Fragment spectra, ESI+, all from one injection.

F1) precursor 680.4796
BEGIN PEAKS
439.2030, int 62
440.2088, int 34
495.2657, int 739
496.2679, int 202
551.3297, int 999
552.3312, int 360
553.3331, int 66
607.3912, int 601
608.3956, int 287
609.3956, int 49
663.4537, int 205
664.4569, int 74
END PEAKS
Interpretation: [M+NH4]+ of C42H63O4P, probably Tris(2,4-di-tert-butylphenyl)phosphate, CC(C)(C)c1ccc(OP(=O)(Oc2ccc(C(C)(C)C)cc2C(C)(C)C)Oc2ccc(C(C)(C)C)cc2C(C)(C)C)c(C(C)(C)C)c1. Class: Organic phosphoric acids and derivatives. (p = 0.80). Elutes at 679 s.
Annotated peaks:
  439.2030 = C26H32O4P+
  495.2657 = C30H40O4P+
  551.3297 = C34H48O4P+
  607.3912 = C38H56O4P+ (C4H11N lost)
  663.4537 = C42H64O4P+ (NH3 lost)
Structure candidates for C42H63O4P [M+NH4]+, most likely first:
  0.80 Tris(2,4-di-tert-butylphenyl)phosphate, CC(C)(C)c1ccc(OP(=O)(Oc2ccc(C(C)(C)C)cc2C(C)(C)C)Oc2ccc(C(C)(C)C)cc2C(C)(C)C)c(C(C)(C)C)c1
  0.20 not listed

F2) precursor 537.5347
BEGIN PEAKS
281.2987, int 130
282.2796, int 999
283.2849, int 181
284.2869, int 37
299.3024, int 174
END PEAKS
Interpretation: Likely formula C34H68N2O2 ([M+H]+, ion C34H69N2O2+). This scan alone may not settle the call. (p = 0.93). Elutes at 683 s.
Annotated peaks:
  282.2796 = C18H36NO+
Structure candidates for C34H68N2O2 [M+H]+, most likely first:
  0.45 N-[2-(hexadecanoylamino)ethyl]hexadecanamide, CCCCCCCCCCCCCCCC(=O)NCCNC(=O)CCCCCCCCCCCCCCC
  0.55 not listed

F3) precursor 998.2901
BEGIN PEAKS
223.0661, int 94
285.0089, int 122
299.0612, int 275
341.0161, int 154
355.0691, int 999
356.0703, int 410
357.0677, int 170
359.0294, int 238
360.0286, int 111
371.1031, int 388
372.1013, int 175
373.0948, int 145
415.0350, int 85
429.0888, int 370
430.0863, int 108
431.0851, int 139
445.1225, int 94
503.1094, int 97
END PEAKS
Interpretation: Reads as siloxane background ion. (p = 0.95). Elutes at 693 s.

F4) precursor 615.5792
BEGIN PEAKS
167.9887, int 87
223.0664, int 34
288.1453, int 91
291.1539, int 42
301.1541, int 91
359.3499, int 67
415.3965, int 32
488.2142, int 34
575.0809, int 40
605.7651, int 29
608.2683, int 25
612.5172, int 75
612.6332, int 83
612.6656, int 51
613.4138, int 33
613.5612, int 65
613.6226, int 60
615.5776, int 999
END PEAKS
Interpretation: Ion formula C38H76N2NaO2+; adduct and structure open. This ion alone may not settle the call. Elutes at 696 s.

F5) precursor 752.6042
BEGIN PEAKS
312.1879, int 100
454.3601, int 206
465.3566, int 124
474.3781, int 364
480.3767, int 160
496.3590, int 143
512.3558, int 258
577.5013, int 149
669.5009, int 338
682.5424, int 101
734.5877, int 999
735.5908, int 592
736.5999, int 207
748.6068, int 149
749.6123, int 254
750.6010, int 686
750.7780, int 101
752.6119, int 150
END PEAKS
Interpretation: Best ion formula, uncertain: C44H82NO8+. Elutes at 703 s.

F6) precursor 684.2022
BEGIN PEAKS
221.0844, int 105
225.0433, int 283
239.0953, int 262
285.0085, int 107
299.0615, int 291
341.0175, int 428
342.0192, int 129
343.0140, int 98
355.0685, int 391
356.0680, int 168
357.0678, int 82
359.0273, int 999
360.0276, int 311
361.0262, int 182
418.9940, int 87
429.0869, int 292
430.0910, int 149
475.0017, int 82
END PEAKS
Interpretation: Reads as siloxane background ion. (p = 0.95). Elutes at 709 s.

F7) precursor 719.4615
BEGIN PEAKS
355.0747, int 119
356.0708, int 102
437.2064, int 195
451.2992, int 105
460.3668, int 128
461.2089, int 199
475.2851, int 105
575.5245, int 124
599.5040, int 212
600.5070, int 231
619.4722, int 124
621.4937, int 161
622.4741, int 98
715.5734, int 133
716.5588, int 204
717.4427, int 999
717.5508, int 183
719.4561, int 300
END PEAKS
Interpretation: Best ion formula, uncertain: C39H69NaO8P+. Elutes at 716 s.

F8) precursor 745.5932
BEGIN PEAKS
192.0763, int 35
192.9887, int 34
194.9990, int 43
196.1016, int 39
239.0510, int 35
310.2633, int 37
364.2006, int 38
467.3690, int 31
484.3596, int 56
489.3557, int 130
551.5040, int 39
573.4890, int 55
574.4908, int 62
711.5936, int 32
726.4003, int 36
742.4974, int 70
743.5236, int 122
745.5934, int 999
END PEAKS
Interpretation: Best ion formula, uncertain: C44H82NaO7+. This ion alone may not settle the call. Elutes at 717 s.

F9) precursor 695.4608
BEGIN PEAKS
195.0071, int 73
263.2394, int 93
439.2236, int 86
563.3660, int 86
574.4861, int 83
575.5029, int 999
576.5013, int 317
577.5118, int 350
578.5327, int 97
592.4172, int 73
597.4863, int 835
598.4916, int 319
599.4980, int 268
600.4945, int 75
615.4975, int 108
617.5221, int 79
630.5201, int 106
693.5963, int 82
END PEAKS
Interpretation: Likely formula C37H69O8P ([M+Na]+, ion C37H69NaO8P+). Class: Glycerophospholipids. (p = 0.97). Elutes at 722 s.
Annotated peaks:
  439.2236 = C21H37NaO6P+
  563.3660 = C27H57NaO8P+
  575.5029 = C35H68NaO4+
  597.4863 = C37H66NaO4+ (H3PO4 lost)
  599.4980 = C37H68NaO4+ (HO4P lost)
  615.4975 = C37H68NaO5+ (HPO3 lost)

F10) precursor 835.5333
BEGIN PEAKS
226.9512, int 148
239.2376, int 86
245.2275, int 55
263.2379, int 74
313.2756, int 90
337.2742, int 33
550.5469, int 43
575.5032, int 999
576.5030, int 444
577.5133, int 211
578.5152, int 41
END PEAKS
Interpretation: Likely formula C43H79O13P ([M+H]+, ion C43H80O13P+). Class: Glycerophospholipids. (p = 0.89). Elutes at 729 s.
Annotated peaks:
  239.2376 = C16H31O+
  263.2379 = C18H31O+
  575.5032 = C37H67O4+

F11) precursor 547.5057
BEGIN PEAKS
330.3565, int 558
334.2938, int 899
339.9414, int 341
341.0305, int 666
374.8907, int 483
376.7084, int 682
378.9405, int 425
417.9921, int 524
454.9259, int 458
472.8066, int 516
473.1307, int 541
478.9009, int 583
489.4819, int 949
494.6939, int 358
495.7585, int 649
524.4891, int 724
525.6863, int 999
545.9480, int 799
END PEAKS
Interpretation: Reads as inorganic or metal-containing ion. (p = 0.65). Elutes at 752 s.

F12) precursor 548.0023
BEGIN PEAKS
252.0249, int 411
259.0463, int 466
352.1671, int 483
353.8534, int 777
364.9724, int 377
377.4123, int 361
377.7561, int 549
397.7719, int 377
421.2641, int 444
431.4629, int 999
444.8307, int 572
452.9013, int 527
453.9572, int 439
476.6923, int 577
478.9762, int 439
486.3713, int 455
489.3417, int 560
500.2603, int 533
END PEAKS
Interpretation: Reads as inorganic or metal-containing ion. (p = 0.65). Elutes at 755 s.

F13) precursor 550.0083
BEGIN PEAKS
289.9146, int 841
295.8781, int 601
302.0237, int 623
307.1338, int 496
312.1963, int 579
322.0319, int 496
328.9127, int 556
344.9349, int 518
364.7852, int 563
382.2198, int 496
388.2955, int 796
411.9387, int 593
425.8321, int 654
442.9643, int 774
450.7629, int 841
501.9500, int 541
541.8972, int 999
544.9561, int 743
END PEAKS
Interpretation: Reads as inorganic or metal-containing ion. (p = 0.65). Elutes at 758 s.

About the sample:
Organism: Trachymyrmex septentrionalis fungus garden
MS platform: maXis
Extract: dichloromethane/methanol
Method: C18 reversed phase, ESI, maXis Q-TOF
Material: fungus garden
Title: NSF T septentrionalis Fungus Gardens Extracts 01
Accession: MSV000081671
